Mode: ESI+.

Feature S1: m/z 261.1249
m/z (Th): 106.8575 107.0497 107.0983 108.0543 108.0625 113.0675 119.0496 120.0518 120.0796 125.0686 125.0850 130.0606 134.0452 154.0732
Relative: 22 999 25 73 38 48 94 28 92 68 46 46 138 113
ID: [M+H]+ of C14H16N2O3; a weak lead is cyclo(tyrosyl-prolyl), O=C1NC(Cc2ccc(O)cc2)C(=O)N2CCCC12 or something close to it. Likely class: Carboxylic acids and derivatives. A better scan would help confirm this. Confidence 0.53. Retention time: 1.4 min.
Ranked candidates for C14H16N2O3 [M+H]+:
- cyclo(tyrosyl-prolyl), O=C1NC(Cc2ccc(O)cc2)C(=O)N2CCCC12, p=0.38
- not listed, p=0.62
Annotated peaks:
- 107.0497 C7H7O+
- 119.0496 C8H7O+
- 120.0796 C8H10N+
- 154.0732 C7H10N2O2+•

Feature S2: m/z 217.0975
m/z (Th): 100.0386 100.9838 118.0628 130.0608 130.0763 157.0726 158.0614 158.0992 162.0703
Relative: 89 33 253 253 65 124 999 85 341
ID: Composition C12H13N2O2+; not identified further. A better scan would help confirm this. Retention time: 2.1 min.

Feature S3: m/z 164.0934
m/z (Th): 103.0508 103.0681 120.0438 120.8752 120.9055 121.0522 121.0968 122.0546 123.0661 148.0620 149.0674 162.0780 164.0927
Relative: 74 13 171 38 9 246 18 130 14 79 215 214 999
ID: Composition C7H10N5+; not identified further. A better scan would help confirm this. Retention time: 0.6 min.

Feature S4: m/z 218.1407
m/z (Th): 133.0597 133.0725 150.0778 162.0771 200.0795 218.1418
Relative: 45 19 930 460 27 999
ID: Precursor loses C4H8 to 162.0771, C5H8 to 150.0778. Formula: undetermined. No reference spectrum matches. Retention time: 2.0 min.

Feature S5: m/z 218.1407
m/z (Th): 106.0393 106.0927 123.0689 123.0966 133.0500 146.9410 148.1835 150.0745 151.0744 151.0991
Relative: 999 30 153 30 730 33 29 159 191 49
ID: Likely formula C11H15N5 ([M+H]+, ion C11H16N5+). A better scan would help confirm this. Confidence 0.77. Retention time: 2.0 min.
Annotated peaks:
- 106.0393 C5H4N3+
- 133.0500 C6H5N4+ (loss of C5H11N)

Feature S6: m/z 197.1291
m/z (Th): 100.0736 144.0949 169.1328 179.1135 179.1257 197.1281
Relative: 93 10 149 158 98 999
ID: Likely formula C10H16N2O2 ([M+H]+, ion C10H17N2O2+). Retention time: 1.3 min.

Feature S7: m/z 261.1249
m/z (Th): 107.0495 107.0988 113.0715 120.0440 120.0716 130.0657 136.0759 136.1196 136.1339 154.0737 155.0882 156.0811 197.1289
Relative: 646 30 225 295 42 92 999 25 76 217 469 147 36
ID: [M+H]+ of C14H16N2O3; probably cyclo(tyrosyl-prolyl), O=C1NC(Cc2ccc(O)cc2)C(=O)N2CCCC12 or a near isomer. Confidence 0.89. Retention time: 1.3 min.
Ranked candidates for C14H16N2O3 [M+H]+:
- cyclo(tyrosyl-prolyl), O=C1NC(Cc2ccc(O)cc2)C(=O)N2CCCC12, p=0.89
- O=C1NC2CCCN(C2=O)C1Cc1ccc(O)cc1, p=0.03
- not listed, p=0.08
Annotated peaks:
- 107.0495 C7H7O+
- 113.0715 C5H9N2O+
- 120.0440 C7H6NO+
- 130.0657 C9H8N+
- 136.0759 C8H10NO+
- 154.0737 C7H10N2O2+•
- 156.0811 C11H10N+

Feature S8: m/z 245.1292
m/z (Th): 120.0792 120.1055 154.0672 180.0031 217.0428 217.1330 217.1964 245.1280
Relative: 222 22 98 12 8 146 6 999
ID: Composition C14H17N2O2+; not identified further. A better scan would help confirm this. Retention time: 2.0 min.

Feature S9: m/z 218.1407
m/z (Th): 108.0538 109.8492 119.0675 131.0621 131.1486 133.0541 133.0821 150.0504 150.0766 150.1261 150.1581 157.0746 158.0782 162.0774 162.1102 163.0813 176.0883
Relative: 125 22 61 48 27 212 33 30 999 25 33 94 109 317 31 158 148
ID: Likely formula C11H15N5 ([M+H]+, ion C11H16N5+). A better scan would help confirm this. Confidence 0.92. Retention time: 2.0 min.
Ranked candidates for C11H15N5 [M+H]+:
- 9-methyl-N-(3-methylbut-2-enyl)purin-6-amine, CC(C)=CCNc1ncnc2c1ncn2C, p=0.40
- CC(C)=CCNc1ncnc2c1cnn2C, p=0.20
- 7-methyl-N-(3-methylbut-2-enyl)purin-6-amine, CC(C)=CCNc1ncnc2ncn(C)c12, p=0.13
- not listed, p=0.27
Annotated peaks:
- 150.0766 C6H8N5+ (loss of C5H8)
- 157.0746 C10H9N2+ (loss of CH7N3)
- 162.0774 C7H8N5+ (loss of C4H8)

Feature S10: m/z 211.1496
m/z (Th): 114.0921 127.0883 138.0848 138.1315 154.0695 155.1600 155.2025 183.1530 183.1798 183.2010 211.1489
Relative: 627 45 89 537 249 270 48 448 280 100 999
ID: Precursor loses CO to 183.1530. Formula: undetermined. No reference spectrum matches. Retention time: 1.8 min.

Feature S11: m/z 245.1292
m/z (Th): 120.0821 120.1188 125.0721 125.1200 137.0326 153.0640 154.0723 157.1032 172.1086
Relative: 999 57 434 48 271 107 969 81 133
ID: Composition C14H17N2O2+; not identified further. A better scan would help confirm this. Retention time: 2.0 min.

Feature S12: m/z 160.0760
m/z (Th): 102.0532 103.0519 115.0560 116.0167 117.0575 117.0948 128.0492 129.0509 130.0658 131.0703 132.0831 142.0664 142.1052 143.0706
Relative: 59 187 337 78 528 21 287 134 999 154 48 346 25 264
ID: [M+H]+ of C10H9NO; best candidate, uncertain: quinolin-4-ylmethanol, OCc1ccnc2ccccc12. A better scan would help confirm this. Confidence 0.64. Retention time: 0.4 min.
Ranked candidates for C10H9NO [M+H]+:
- quinolin-4-ylmethanol, OCc1ccnc2ccccc12, p=0.64
- not listed, p=0.36
Annotated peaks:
- 117.0575 C8H7N+•
- 128.0492 C9H6N+ (loss of CH4O)
- 130.0658 C9H8N+ (loss of CH2O)

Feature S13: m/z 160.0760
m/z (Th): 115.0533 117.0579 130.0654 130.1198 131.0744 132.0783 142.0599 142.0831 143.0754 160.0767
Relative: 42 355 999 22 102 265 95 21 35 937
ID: [M+H]+ of C10H9NO; best candidate, uncertain: quinolin-4-ylmethanol, OCc1ccnc2ccccc12. A better scan would help confirm this. Confidence 0.55. Retention time: 0.4 min.
Ranked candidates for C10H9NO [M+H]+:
- quinolin-4-ylmethanol, OCc1ccnc2ccccc12, p=0.55
- not listed, p=0.45
Annotated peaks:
- 115.0533 C9H7+ (loss of CH3NO)
- 117.0579 C8H7N+•
- 130.0654 C9H8N+ (loss of CH2O)
- 160.0767 precursor

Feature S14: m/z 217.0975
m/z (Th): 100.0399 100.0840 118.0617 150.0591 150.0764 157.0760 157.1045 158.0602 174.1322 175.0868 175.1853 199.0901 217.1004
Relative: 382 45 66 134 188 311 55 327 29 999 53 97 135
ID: Likely N-Acetyl-beta-oxotryptamine, CC(=O)NCC(=O)c1c[nH]c2ccccc12 (C12H12N2O2, [M+H]+). A better scan would help confirm this. Confidence 0.70. Retention time: 2.1 min.
Ranked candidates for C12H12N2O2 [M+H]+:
- N-Acetyl-beta-oxotryptamine, CC(=O)NCC(=O)c1c[nH]c2ccccc12, p=0.70
- not listed, p=0.30
Annotated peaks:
- 100.0399 C4H6NO2+ from *C(=O)CNC(C)=O
- 157.0760 C10H9N2+ (loss of C2H4O2)
- 158.0602 C10H8NO+ from *CC(=O)c1c[nH]c2ccccc12
- 175.0868 C10H11N2O+ (loss of C2H2O)

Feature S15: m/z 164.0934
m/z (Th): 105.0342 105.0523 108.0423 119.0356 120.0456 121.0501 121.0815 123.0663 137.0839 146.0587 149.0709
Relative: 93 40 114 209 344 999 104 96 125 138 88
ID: [M+H]+ of C7H9N5; best candidate, uncertain: 6-dimethylaminopurine, CN(C)c1ncnc2nc[nH]c12. Confidence 0.62. Retention time: 0.5 min.
Ranked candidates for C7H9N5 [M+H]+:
- 6-dimethylaminopurine, CN(C)c1ncnc2nc[nH]c12, p=0.62
- not listed, p=0.38
Annotated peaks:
- 108.0423 C4H4N4+•
- 119.0356 C5H3N4+ (loss of C2H7N)
- 121.0501 C5H5N4+ (loss of C2H5N)
- 123.0663 C5H7N4+ (loss of C2H3N)
- 146.0587 C7H6N4+•

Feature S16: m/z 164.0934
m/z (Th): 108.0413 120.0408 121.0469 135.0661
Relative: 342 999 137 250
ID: Composition C7H10N5+; not identified further. Some main peaks are unassigned, so the spectrum may be mixed. Retention time: 0.6 min.

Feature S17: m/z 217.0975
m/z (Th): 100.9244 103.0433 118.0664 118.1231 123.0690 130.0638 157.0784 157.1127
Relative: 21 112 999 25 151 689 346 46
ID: Composition C12H13N2O2+; not identified further. A better scan would help confirm this. Retention time: 2.1 min.

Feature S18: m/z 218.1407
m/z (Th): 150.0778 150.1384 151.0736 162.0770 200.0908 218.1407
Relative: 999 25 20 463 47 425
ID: Likely formula C11H15N5 ([M+H]+, ion C11H16N5+). A better scan would help confirm this. Confidence 0.92. Retention time: 2.0 min.
Ranked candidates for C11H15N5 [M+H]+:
- 9-methyl-N-(3-methylbut-2-enyl)purin-6-amine, CC(C)=CCNc1ncnc2c1ncn2C, p=0.45
- CC(C)=CCNc1ncnc2c1cnn2C, p=0.06
- 7-methyl-N-(3-methylbut-2-enyl)purin-6-amine, CC(C)=CCNc1ncnc2ncn(C)c12, p=0.06
- not listed, p=0.43
Annotated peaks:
- 150.0778 C6H8N5+ (loss of C5H8)
- 162.0770 C7H8N5+ (loss of C4H8)
- 218.1407 precursor

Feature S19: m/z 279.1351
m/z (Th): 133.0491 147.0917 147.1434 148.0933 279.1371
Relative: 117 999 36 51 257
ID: [M+H]+ of C14H18N2O4; best candidate, uncertain: alpha-ribazole, Cc1cc2ncn(C3OC(CO)C(O)C3O)c2cc1C. Confidence 0.51. Retention time: 1.5 min.
Ranked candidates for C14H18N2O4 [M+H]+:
- alpha-ribazole, Cc1cc2ncn(C3OC(CO)C(O)C3O)c2cc1C, p=0.51
- CCc1nc2ccccc2n1C1OC(CO)C(O)C1O, p=0.03
- not listed, p=0.46
Annotated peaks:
- 133.0491 C5H9O4+
- 147.0917 C9H11N2+

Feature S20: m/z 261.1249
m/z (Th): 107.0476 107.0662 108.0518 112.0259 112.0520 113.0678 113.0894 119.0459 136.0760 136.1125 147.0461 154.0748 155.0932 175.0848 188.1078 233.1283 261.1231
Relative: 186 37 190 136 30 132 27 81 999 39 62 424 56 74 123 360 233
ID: [M+H]+ of C14H16N2O3; probably cyclo(tyrosyl-prolyl), O=C1NC(Cc2ccc(O)cc2)C(=O)N2CCCC12 or a near isomer. Likely class: Carboxylic acids and derivatives. Confidence 0.81. Retention time: 1.4 min.
Ranked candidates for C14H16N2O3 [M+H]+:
- cyclo(tyrosyl-prolyl), O=C1NC(Cc2ccc(O)cc2)C(=O)N2CCCC12, p=0.81
- not listed, p=0.19
Annotated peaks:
- 112.0259 C4H4N2O2+•
- 119.0459 C3H7N2O3+
- 136.0760 C8H10NO+
- 188.1078 C12H14NO+ (loss of C2H3NO2)
- 233.1283 C13H17N2O2+ (loss of CO)
- 261.1231 precursor

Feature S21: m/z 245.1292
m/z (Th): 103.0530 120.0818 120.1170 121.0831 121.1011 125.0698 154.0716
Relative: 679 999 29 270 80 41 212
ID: Composition C14H17N2O2+; not identified further. A better scan would help confirm this. Retention time: 2.1 min.

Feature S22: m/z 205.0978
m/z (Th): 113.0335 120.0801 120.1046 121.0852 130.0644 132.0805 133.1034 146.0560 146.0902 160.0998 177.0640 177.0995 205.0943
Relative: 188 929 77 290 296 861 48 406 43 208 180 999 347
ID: Likely formula C11H12N2O2 ([M+H]+, ion C11H13N2O2+). Confidence 0.89. Retention time: 1.5 min.
Ranked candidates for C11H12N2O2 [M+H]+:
- O=C1CNC(=O)C(Cc2ccccc2)N1, p=0.42
- 5-benzyl-1,3-diazinane-4,6-dione, O=C1NCNC(=O)C1Cc1ccccc1, p=0.03
- not listed, p=0.55
Annotated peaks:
- 113.0335 C4H5N2O2+ (loss of C7H8)
- 120.0801 C8H10N+ (loss of C3H3NO2)
- 130.0644 C9H8N+ (loss of C2H5NO2)
- 132.0805 C9H10N+ (loss of C2H3NO2)
- 160.0998 C10H12N2+•

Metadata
Organism: Salinispora goodfellowii
Instrument: 6520 Quadrupole Time-of-Flight LC/MS
Study design: Twenty-one Salinispora strains were grown in A1 medium in triplicate and extracted with ethyl acetate after 7 and 12 days of culture. The study profiles chemical diversity (chemotyping) across species and strains, with medium blanks as controls.
Setting: isolation site: Madeira Islands
Medium: A1 medium
Time: day 7
Extract: ethyl acetate
Strain: CNY_666
Dataset: Salinispora chemotyping project
Tags: salinispora
MassIVE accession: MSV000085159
